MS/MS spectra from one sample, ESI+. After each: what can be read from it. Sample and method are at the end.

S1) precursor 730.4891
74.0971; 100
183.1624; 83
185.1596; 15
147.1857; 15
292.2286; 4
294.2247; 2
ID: Low-mass fragments fit 74.0971 C4H12N+. Formula candidates: C42H68NO9+ (66% of fragment height). If right, neutral C42H67NO9, [M+H]+. RT 1.7 min.

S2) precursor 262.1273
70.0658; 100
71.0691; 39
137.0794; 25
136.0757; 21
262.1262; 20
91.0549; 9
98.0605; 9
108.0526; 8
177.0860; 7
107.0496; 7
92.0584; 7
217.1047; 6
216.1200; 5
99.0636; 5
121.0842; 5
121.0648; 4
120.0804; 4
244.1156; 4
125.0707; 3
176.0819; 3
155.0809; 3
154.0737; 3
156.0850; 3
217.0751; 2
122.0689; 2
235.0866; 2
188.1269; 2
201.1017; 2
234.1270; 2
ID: [M+H]+ of C14H16N2O3; probably cyclo(tyrosyl-prolyl), O=C1NC(Cc2ccc(O)cc2)C(=O)N2CCCC12 or a near isomer. Class: Carboxylic acids and derivatives. The selected precursor is its M+1 isotope peak. Estimated probability 0.83. RT 1.7 min.

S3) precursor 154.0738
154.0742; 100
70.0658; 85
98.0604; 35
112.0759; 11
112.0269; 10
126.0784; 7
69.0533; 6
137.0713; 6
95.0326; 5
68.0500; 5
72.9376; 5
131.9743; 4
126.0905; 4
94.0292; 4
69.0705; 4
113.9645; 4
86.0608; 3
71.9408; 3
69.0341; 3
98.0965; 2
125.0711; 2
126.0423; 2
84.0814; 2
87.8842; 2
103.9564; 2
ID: Mass differences fit C3H6 to 112.0269. Low-mass fragments fit 137.0713 C7H9N2O+, 112.0759 C6H10NO+, 98.0604 C5H8NO+. RT 1.8 min.

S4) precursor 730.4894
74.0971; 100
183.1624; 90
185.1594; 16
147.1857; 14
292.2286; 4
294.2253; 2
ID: Formula candidates: C42H68NO9+ (64% of fragment height). If right, neutral C42H67NO9, [M+H]+. Assuming C42H68NO9+: assigned ions: 292.2286 C18H30NO2+, 74.0971 C4H12N+. RT 1.8 min.

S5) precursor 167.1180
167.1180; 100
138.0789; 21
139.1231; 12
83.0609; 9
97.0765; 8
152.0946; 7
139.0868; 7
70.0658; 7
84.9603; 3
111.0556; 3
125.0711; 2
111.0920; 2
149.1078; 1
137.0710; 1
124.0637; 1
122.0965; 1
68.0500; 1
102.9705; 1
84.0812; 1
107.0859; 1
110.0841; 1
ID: [M+H]+ of C9H14N2O; best candidate, uncertain: CCC(C)c1nccnc1OC. Class: Diazines. Estimated probability 0.69. RT 2.0 min.
Assigned peaks: 167.1180 C9H15N2O+ precursor; 152.0946 C8H12N2O+•; 149.1078 C9H13N2+ (loss of H2O); 139.1231 C8H15N2+ (loss of CO); 139.0868 C7H11N2O+ (loss of C2H4); 138.0789 C7H10N2O+•; 137.0710 C7H9N2O+ (loss of C2H6); 125.0711 C6H9N2O+ (loss of C3H6); 122.0965 C8H12N+ (loss of CH3NO); 111.0920 C6H11N2+ (loss of C3H4O); 111.0556 C5H7N2O+ (loss of C4H8); 97.0765 C5H9N2+ (loss of C4H6O); 83.0609 C4H7N2+ (loss of C5H8O); 70.0658 C4H8N+ (loss of C5H7NO); 68.0500 C4H6N+ (loss of C5H9NO)
Possible structures for C9H14N2O [M+H]+ (probability): 0.69 CCC(C)c1nccnc1OC; 0.31 not listed

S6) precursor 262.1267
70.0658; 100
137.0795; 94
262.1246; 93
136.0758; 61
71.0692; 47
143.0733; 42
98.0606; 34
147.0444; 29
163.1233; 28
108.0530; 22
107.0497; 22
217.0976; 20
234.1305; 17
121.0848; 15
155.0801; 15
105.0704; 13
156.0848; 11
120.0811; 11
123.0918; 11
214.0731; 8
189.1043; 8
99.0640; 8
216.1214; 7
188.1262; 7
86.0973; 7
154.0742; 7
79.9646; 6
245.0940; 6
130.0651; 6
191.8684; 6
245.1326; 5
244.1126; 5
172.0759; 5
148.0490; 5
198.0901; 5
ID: [M+H]+ of C14H16N2O3; probably cyclo(tyrosyl-prolyl), O=C1NC(Cc2ccc(O)cc2)C(=O)N2CCCC12 or a near isomer. The selected precursor is its M+1 isotope peak. Estimated probability 0.84. RT 2.0 min.

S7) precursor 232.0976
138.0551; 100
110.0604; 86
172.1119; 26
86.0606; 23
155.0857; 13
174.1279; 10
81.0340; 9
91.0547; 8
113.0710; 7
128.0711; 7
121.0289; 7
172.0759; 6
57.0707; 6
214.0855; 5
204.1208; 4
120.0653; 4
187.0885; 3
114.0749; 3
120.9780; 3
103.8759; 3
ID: Ion C13H14NO3+, likely [M+H]+ of C13H13NO3; structure open. Estimated probability 0.73. RT 2.1 min.
Assigned peaks: 172.0759 C11H10NO+ (loss of C2H4O2); 155.0857 C12H11+ (loss of CH3NO3); 138.0551 C7H8NO2+ (loss of C6H6O); 128.0711 C6H10NO2+ (loss of C7H4O); 121.0289 C7H5O2+ (loss of C6H9NO); 110.0604 C6H8NO+ (loss of C7H6O2); 91.0547 C7H7+ (loss of C6H7NO3); 86.0606 C4H8NO+ (loss of C9H6O2); 81.0340 C5H5O+ (loss of C8H9NO2); 57.0707 C4H9+ (loss of C9H5NO3)
Possible structures for C13H13NO3 [M+H]+ (probability): 0.13 C#CCCC(=O)NCC(=O)Oc1ccccc1 (in silico); 0.12 O=C1NCCC=C1CC(=O)c1ccc(O)cc1; 0.75 not listed

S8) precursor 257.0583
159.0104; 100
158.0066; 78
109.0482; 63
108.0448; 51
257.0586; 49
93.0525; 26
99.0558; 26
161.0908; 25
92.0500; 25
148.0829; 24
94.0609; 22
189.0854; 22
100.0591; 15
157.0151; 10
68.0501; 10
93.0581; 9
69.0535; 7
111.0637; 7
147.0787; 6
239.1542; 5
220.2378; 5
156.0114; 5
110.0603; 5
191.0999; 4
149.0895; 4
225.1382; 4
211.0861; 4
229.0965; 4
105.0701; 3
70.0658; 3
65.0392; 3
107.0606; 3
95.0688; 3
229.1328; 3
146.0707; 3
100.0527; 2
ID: Low-mass fragments fit 108.0448 C6H6NO+, 99.0558 C4H7N2O+, 92.0500 C6H6N+, 68.0501 C4H6N+. RT 2.2 min.

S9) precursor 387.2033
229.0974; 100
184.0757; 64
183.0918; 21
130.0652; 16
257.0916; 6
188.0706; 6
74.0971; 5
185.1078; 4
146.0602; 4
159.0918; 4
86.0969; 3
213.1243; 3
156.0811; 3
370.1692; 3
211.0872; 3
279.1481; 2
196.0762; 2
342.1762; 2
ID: Low-mass fragments fit 130.0652 C9H8N+. Commonly read as 130.0652 (indole methylene), though other structures fit. Formula candidates: C20H27N4O4+ (78% of fragment height). RT 2.3 min.

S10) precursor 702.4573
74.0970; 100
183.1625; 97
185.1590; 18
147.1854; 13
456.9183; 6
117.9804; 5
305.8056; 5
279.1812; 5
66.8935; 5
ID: Low-mass fragments fit 74.0970 C4H12N+. Formula candidates: C40H64NO9+ (57% of fragment height). RT 2.4 min.

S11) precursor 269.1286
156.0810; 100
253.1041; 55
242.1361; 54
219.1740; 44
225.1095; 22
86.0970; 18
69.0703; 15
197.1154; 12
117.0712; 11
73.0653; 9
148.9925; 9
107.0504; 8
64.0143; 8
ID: The ion is C16H17N2O2+. This scan alone may not settle the call. Some main peaks are unassigned, so the spectrum may be mixed. RT 2.4 min.

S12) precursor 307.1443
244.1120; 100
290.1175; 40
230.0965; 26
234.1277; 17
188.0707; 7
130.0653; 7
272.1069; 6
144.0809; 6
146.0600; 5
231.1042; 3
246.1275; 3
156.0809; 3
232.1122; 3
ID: [M+H]+ of C19H18N2O2, probably O=C(O)C1Cc2c([nH]c3ccccc23)C(Cc2ccccc2)N1. Estimated probability 0.70. RT 2.4 min.
Assigned peaks: 290.1175 C19H16NO2+ (loss of NH3); 272.1069 C19H14NO+ (loss of H2O + NH3); 244.1120 C18H14N+ (loss of CH5NO2); 234.1277 C17H16N+ (loss of C2H3NO2); 230.0965 C17H12N+ (loss of C2H7NO2); 188.0707 C11H10NO2+ (loss of C8H9N); 146.0600 C9H8NO+ (loss of C10H11NO); 144.0809 C10H10N+ (loss of C9H9NO2); 130.0653 C9H8N+ indolylmethyl (quinolinium)
Possible structures for C19H18N2O2 [M+H]+ (probability): 0.70 O=C(O)C1Cc2c([nH]c3ccccc23)C(Cc2ccccc2)N1; 0.30 not listed

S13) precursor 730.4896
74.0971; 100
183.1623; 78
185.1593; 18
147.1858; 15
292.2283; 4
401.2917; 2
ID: Formula candidates: C42H68NO9+ (71% of fragment height). If right, neutral C42H67NO9, [M+H]+. Assuming C42H68NO9+: fragments: 292.2283 C18H30NO2+, 74.0971 C4H12N+. RT 2.4 min.

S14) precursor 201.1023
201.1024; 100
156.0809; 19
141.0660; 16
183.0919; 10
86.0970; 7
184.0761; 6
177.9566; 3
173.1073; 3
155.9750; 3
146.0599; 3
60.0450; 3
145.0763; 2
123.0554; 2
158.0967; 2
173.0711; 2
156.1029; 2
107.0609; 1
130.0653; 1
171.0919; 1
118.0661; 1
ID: Mass differences fit NH3 to 184.0761, H2O to 183.0919, CO to 173.1073, CH3NO to 156.0809. Low-mass fragments fit 173.1073 C11H13N2+, 171.0919 C11H11N2+, 158.0967 C11H12N+, 156.0809 C11H10N+, 146.0599 C9H8NO+, 145.0763 C9H9N2+, 130.0653 C9H8N+, 123.0554 C6H7N2O+, 107.0609 C6H7N2+, 86.0970 C5H12N+, 60.0450 C2H6NO+. RT 2.5 min.

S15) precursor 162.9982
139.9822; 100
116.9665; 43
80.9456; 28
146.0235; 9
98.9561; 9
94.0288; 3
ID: Likely inorganic or metal-containing ion. Estimated probability 0.80. RT 2.5 min.

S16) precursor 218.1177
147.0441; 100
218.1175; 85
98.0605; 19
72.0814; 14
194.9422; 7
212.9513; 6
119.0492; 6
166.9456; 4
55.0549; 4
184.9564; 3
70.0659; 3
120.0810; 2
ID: [M+H]+ of C13H15NO2; best candidate, uncertain: 3-(4-hydroxyphenyl)-1-pyrrolidin-1-ylprop-2-en-1-one, O=C(C=Cc1ccc(O)cc1)N1CCCC1. Class: Cinnamic acids and derivatives. Estimated probability 0.64. RT 2.5 min.
Assigned peaks: 218.1175 C13H16NO2+ precursor; 147.0441 C9H7O2+ (loss of C4H9N); 119.0492 C8H7O+ (loss of C5H9NO); 98.0605 C5H8NO+ (loss of C8H8O); 72.0814 C4H10N+ (loss of C9H6O2)
Possible structures for C13H15NO2 [M+H]+ (probability): 0.64 3-(4-hydroxyphenyl)-1-pyrrolidin-1-ylprop-2-en-1-one, O=C(C=Cc1ccc(O)cc1)N1CCCC1; 0.36 not listed

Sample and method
Organism: Bacillus subtilis
Run details: treatment: sulfamethoxazole
Dataset: ChemProp2-Xenobiotic Metabolism
Repository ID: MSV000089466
